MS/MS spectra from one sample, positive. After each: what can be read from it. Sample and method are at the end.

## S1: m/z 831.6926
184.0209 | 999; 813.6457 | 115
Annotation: Best ion formula, uncertain: C47H96N2O7P+. This scan alone may not settle the call. Retention time: 22.5 min.

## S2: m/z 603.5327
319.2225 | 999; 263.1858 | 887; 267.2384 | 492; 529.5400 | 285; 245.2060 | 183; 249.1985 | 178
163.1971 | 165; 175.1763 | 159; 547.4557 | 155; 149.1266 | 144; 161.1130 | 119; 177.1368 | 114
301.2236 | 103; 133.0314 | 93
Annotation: Best ion formula, uncertain: C39H71O4+. Retention time: 21.1 min.

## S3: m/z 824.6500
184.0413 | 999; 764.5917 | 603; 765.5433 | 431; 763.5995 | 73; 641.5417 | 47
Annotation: Best ion formula, uncertain: C48H91NO7P+. This scan alone may not settle the call. Much of the strong signal is not assigned to this ion. Retention time: 22.5 min.

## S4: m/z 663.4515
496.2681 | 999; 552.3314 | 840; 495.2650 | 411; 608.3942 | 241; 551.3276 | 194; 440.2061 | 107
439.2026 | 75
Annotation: Likely Tris(2,4-di-tert-butylphenyl)phosphate, CC(C)(C)c1ccc(OP(=O)(Oc2ccc(C(C)(C)C)cc2C(C)(C)C)Oc2ccc(C(C)(C)C)cc2C(C)(C)C)c(C(C)(C)C)c1 (C42H63O4P, [M+H]+). Retention time: 21.1 min.

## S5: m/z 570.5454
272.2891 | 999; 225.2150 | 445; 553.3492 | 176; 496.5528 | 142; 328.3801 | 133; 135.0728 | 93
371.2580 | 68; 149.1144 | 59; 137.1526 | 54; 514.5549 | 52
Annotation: Best ion formula, uncertain: C35H72NO4+. This scan alone may not settle the call. Retention time: 19.7 min.

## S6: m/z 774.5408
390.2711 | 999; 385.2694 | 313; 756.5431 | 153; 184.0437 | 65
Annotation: Best ion formula, uncertain: C45H77NO7P+. This scan alone may not settle the call. Retention time: 19.7 min.

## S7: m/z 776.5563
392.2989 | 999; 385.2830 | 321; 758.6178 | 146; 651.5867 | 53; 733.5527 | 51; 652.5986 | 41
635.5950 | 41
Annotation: Composition C45H79NO7P+; not identified further. Retention time: 21.5 min.

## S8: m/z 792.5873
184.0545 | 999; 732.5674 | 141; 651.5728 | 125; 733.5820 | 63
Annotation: Best ion formula, uncertain: C46H83NO7P+. This scan alone may not settle the call. Much of the strong signal is not assigned to this ion. Retention time: 19.3 min.

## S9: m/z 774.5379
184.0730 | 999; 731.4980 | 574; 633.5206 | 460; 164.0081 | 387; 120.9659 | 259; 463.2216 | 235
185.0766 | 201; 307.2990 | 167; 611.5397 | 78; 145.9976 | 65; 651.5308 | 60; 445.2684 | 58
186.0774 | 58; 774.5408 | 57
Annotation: Best ion formula, uncertain: C43H78NNaO7P+. Class: Glycerophospholipids. This scan alone may not settle the call. Retention time: 21.8 min.
Annotated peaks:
- 145.9976 = C2H6NNaO3P+
- 164.0081 = C2H8NNaO4P+
- 307.2990 = C21H39O+
- 463.2216 = C23H37NaO6P+
- 611.5397 = C41H71O3+
- 731.4980 = C41H73NaO7P+
- 774.5408 = C43H78NNaO7P+ (precursor)

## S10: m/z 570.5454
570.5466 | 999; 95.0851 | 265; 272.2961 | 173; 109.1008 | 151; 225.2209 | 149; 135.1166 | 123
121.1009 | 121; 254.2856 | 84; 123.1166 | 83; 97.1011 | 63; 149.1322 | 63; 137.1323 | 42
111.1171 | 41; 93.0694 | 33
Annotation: Small ions: 149.1322 C11H17+, 137.1323 C10H17+, 135.1166 C10H15+, 123.1166 C9H15+, 121.1009 C9H13+, 111.1171 C8H15+, 109.1008 C8H13+, 97.1011 C7H13+, 95.0851 C7H11+, 93.0694 C7H9+. Formula: undetermined. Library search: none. Retention time: 22.6 min.

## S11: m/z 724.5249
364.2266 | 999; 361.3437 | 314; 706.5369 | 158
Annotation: A weak lead: PE 36:3, C41H76NO8P, [M+H-H2O]+. This scan alone may not settle the call. Retention time: 20.0 min.
Annotated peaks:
- 364.2266 = C24H30NO2+

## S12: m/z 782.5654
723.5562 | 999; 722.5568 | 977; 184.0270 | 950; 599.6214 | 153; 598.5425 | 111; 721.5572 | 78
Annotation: Likely the lipid PC 36:4 (C44H80NO8P, [M+H]+). Retention time: 18.8 min.
Annotated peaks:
- 184.0270 = C8H9O3P+•
- 723.5562 = C42H78NO6P+•

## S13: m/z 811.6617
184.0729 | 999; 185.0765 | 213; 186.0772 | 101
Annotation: A weak lead: SM 42:3;O2, C47H91N2O6P, [M+H]+. Retention time: 19.3 min.
Annotated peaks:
- 184.0729 = C5H15NO4P+

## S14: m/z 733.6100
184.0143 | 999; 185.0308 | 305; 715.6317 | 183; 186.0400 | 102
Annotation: Best ion formula, uncertain: C41H84N2O6P+. What was isolated is the M+2 isotope of that ion. Retention time: 20.2 min.

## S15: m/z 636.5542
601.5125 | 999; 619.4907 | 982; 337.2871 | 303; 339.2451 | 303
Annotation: Best ion formula, uncertain: C39H74NO5+. Retention time: 22.5 min.

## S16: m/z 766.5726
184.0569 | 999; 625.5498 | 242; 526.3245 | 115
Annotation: Best ion formula, uncertain: C44H81NO7P+. This scan alone may not settle the call. Retention time: 19.6 min.

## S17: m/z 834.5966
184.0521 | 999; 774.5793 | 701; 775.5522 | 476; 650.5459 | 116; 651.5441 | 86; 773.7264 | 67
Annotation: C48H85NO8P+; most likely C48H84NO8P as [M+H]+. No structure assigned. This scan alone may not settle the call. Retention time: 19.8 min.
Annotated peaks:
- 650.5459 = C36H77NO6P+
- 651.5441 = C40H76O4P+
- 774.5793 = C46H81NO6P+
- 775.5522 = C45H78NO7P+•

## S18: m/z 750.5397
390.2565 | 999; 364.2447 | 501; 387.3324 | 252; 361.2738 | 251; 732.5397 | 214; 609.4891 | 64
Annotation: Best ion formula, uncertain: C43H77NO7P+. Retention time: 20.1 min.

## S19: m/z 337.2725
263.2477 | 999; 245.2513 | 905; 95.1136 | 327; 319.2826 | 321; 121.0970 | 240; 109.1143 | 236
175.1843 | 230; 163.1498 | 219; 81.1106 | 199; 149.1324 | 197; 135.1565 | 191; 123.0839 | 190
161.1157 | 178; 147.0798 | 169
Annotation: Composition C21H37O3+; not identified further. This scan alone may not settle the call. Much of the strong signal is not assigned to this ion. Retention time: 22.4 min.

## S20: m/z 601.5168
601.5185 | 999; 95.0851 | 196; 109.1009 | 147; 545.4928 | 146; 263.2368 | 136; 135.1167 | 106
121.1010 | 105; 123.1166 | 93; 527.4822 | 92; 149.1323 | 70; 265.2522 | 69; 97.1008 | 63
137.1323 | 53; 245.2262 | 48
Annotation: Best ion formula, uncertain: C39H69O4+. Retention time: 22.4 min.
Annotated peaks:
- 95.0851 = C7H11+
- 97.1008 = C7H13+
- 109.1009 = C8H13+
- 121.1010 = C9H13+
- 123.1166 = C9H15+
- 135.1167 = C10H15+
- 137.1323 = C10H17+
- 149.1323 = C11H17+
- 245.2262 = C18H29+
- 263.2368 = C18H31O+
- 265.2522 = C18H33O+
- 527.4822 = C36H63O2+
- 545.4928 = C36H65O3+
- 601.5185 = C39H69O4+ (precursor)

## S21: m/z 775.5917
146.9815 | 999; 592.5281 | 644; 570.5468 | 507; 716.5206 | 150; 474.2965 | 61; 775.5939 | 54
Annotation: Best ion formula, uncertain: C42H84N2O8P+. This scan alone may not settle the call. Retention time: 19.3 min.
Annotated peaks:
- 474.2965 = C24H45NO6P+
- 592.5281 = C37H70NO4+
- 716.5206 = C39H75NO8P+
- 775.5939 = C42H84N2O8P+ (precursor)

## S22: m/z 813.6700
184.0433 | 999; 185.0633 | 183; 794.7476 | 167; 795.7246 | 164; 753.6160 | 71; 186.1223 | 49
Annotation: A weak lead: SM 42:3;O2, C47H91N2O6P, [M+H]+. What was isolated is the M+2 isotope of that ion. Retention time: 22.4 min.

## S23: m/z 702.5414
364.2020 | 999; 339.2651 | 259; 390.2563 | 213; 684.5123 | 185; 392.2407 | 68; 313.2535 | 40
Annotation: Composition C39H77NO7P+; not identified further. Class: Glycerophospholipids. This scan alone may not settle the call. Retention time: 21.7 min.
Annotated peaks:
- 339.2651 = C17H40O4P+
- 364.2020 = C20H31NO3P+

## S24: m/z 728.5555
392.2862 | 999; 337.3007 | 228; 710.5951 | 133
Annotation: Best ion formula, uncertain: C41H79NO7P+. Retention time: 22.0 min.

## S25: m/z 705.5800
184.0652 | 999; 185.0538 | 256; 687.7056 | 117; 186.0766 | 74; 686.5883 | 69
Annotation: Best ion formula, uncertain: C40H82O7P+. This scan alone may not settle the call. Retention time: 18.2 min.

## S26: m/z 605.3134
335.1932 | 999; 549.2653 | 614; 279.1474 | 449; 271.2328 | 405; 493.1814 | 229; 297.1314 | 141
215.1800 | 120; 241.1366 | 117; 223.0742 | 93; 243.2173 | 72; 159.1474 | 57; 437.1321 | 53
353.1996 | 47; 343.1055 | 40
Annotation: Composition C33H51O6P2+; not identified further. This scan alone may not settle the call. Retention time: 20.1 min.

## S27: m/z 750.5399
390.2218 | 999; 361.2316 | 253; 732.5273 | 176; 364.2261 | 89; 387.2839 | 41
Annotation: Best ion formula, uncertain: C43H77NO7P+. This scan alone may not settle the call. Retention time: 20.3 min.

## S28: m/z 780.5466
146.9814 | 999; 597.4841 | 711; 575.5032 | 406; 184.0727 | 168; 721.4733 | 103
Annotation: C42H80NNaO8P+; most likely C42H80NO8P as [M+Na]+. No structure assigned. Class: Glycerophospholipids. Retention time: 19.0 min.
Annotated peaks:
- 146.9814 = C2H5NaO4P+
- 575.5032 = C37H67O4+
- 721.4733 = C39H71NaO8P+

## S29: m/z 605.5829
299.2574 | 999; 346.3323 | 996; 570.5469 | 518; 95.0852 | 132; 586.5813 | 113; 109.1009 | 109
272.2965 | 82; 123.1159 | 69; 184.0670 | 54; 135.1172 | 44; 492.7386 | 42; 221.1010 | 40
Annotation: Precursor loses H2O + NH3 to 570.5469. Small ions: 123.1159 C9H15+, 109.1009 C8H13+, 95.0852 C7H11+. Formula: undetermined. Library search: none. Retention time: 22.6 min.

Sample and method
Organism: Homo sapiens
Acquired on: LTQ Velos ETD
Material: blood plasma
Method: LC-MS/MS lipidomics, positive mode
Clinical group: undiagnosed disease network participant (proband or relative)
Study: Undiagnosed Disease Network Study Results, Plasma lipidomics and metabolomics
